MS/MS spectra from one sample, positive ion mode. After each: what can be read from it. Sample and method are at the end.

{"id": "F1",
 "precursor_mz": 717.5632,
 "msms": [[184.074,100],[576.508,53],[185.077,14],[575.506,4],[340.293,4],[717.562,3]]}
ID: Likely the lipid PC O-32:2 (C40H78NO7P, [M+H]+). The selected precursor is its M+1 isotope peak.

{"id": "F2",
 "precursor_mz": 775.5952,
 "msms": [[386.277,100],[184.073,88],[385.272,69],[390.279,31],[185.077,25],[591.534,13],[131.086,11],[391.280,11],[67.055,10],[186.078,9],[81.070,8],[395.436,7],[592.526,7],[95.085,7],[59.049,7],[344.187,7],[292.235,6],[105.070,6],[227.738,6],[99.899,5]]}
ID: Best ion formula, uncertain: C42H84N2O8P+. This ion alone may not settle the call.
Fragment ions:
591.534 C38H71O4+
395.436 C26H55N2+
344.187 C20H26NO4+
184.073 C5H15NO4P+
131.086 C10H11+
105.070 C8H9+
95.085 C7H11+
81.070 C6H9+
67.055 C5H7+
59.049 C3H7O+

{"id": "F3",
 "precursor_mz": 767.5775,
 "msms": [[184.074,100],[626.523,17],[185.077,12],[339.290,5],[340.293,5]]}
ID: Composition C44H81NO7P+; not identified further. Likely class: Glycerophospholipids. The selected precursor is its M+1 isotope peak.

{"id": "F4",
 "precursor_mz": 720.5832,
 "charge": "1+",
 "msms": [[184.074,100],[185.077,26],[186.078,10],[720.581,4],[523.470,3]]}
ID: Lipid PC O-32:1 (C40H80NO7P, [M+H]+); chains and positions are not fixed. The selected precursor is its M+2 isotope peak.

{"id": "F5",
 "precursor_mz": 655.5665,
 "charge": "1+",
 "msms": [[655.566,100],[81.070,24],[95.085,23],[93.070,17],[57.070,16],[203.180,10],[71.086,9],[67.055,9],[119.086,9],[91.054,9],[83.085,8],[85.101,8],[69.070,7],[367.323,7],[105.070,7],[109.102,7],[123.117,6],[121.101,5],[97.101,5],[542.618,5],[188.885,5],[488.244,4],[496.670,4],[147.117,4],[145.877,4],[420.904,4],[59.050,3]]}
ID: Ranked ion formulas (unconfirmed): C43H75O4+ (93% of fragment height). The first would be C43H74O4 as [M+H]+. Assuming C43H75O4+: main product ions: 367.323 C23H43O3+, 203.180 C15H23+, 147.117 C11H15+, 123.117 C9H15+, 121.101 C9H13+, 119.086 C9H11+, 109.102 C8H13+, 105.070 C8H9+, 97.101 C7H13+, 95.085 C7H11+, 93.070 C7H9+, 91.054 C7H7+, 85.101 C6H13+, 83.085 C6H11+, 81.070 C6H9+, 71.086 C5H11+, 69.070 C5H9+, 67.055 C5H7+, 59.050 C3H7O+, 57.070 C4H9+.

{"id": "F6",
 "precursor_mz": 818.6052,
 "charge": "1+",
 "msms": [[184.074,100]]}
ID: Best ion formula, uncertain: C48H85NO7P+.
Fragment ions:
184.074 C5H15NO4P+

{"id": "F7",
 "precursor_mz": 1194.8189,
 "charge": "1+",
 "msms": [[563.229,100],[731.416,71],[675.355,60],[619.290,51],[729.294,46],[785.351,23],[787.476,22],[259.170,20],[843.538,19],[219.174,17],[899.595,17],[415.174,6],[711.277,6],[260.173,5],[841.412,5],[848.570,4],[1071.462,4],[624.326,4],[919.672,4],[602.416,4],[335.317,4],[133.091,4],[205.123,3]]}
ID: Best ion formula, uncertain: C73H112NO12+.
Fragment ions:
899.595 C55H81NO9+•
843.538 C52H75O9+
787.476 C48H67O9+
785.351 C45H53O12+
731.416 C44H59O9+
729.294 C41H45O12+
675.355 C40H51O9+
415.174 C23H27O7+
259.170 C17H23O2+
219.174 C15H23O+

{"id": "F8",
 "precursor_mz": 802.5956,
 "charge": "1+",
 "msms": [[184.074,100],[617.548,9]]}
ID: Best ion formula, uncertain: C44H85NO9P+.
Fragment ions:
184.074 C5H15NO4P+

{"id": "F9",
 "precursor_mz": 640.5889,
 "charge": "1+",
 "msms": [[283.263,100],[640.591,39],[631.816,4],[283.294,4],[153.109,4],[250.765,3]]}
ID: Best ion formula, uncertain: C39H78NO5+.
Fragment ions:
640.591 precursor
283.263 C18H35O2+

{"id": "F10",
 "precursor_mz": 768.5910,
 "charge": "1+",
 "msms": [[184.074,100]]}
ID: Likely formula C44H82NO7P ([M+H]+, ion C44H83NO7P+). Likely class: Glycerophospholipids.
Fragment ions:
184.074 C5H15NO4P+

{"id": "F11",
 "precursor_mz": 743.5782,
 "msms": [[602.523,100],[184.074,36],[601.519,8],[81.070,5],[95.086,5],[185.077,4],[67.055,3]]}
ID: Best ion formula, uncertain: C42H81NO7P+. The selected precursor is its M+1 isotope peak.

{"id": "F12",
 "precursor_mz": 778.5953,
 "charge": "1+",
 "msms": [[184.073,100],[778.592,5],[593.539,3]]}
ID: Likely the lipid PC 34:0;O (C42H85NO9P, [M]+).
Fragment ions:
778.592 precursor
184.073 C5H15NO4P+

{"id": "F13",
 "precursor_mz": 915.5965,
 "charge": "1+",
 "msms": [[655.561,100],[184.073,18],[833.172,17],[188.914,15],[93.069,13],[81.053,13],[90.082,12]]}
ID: Likely formula C49H87O13P ([M+H]+, ion C49H88O13P+).
Fragment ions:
184.073 C9H12O4+•
93.069 C7H9+

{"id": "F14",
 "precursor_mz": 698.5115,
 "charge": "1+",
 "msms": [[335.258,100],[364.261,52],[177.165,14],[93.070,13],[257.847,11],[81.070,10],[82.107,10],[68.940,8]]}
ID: Best ion formula, uncertain: C39H73NO7P+. Likely class: Glycerophospholipids.
Fragment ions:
364.261 C18H39NO4P+
335.258 C21H35O3+
177.165 C13H21+
93.070 C7H9+
81.070 C6H9+

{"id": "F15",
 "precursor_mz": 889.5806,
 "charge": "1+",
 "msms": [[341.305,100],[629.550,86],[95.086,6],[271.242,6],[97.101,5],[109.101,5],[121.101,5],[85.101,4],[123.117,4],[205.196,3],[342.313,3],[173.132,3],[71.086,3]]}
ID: A weak lead: PI 38:3, C47H85O13P, [M+H]+.
Fragment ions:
629.550 C41H73O4+
341.305 C21H41O3+
271.242 C20H31+
121.101 C9H13+
109.101 C8H13+
97.101 C7H13+
95.086 C7H11+

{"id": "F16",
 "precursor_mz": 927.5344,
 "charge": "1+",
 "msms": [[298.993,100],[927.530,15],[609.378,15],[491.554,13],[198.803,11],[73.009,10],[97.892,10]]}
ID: Likely the lipid PI 38:3 (C47H85O13P, [M+K]+). This ion alone may not settle the call.
Fragment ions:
927.530 precursor
491.554 C35H71+
298.993 C6H13KO9P+

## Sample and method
Source: Homo sapiens
Mass spectrometer: Thermo Q Exactive Orbitrap
Sample metadata: genotype: THEM6 knockout 2 (CRISPR); material: prostate cancer cells; extract: butanol-methanol 1:1; strain: 22Rv1; chromatography: Reversed phase; Acquity CSH C18 (100 x 2.1mm, 1.7um); condition: 22rv1_T6_KO2
Study: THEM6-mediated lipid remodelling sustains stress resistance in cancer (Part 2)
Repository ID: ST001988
